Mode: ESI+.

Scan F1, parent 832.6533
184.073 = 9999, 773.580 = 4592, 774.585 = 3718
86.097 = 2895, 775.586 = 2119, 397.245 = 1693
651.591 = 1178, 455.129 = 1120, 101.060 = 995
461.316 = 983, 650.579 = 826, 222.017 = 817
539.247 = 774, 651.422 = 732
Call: Neutral losses: C3H9N to 773.580. Fragments with one fitting formula: 101.060 C5H9O2+. No confident formula. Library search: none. Retention time: 497 s.

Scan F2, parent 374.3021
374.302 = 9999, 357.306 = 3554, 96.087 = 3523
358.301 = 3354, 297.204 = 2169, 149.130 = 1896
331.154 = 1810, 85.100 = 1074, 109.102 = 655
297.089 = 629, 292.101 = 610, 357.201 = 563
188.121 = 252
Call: Fragments with one fitting formula: 109.102 C8H13+, 85.100 C6H13+. No confident formula. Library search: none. Retention time: 492 s.

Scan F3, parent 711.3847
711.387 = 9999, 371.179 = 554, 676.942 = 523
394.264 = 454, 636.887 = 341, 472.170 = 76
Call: Best ion formula, uncertain: C42H56NaO8+. Estimated probability 0.64. Retention time: 489 s.
Structure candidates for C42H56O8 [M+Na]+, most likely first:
- CC(=O)OC12C(OC(=O)C=C(C)C=CC=C(C)C=CC3=C(C)CCCC3(C)C)C(C)C3(O)C(C=C(CO)CC4(O)C(=O)C(C)=CC43)C1C2(C)C, p=0.29
- something else, p=0.71
Peaks:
- 371.179 C29H23+
- 711.387 C42H56NaO8+ precursor

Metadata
Sample origin: Tolypocladium inflatum
MS platform: 6545 Q-TOF LC/MS
Preparation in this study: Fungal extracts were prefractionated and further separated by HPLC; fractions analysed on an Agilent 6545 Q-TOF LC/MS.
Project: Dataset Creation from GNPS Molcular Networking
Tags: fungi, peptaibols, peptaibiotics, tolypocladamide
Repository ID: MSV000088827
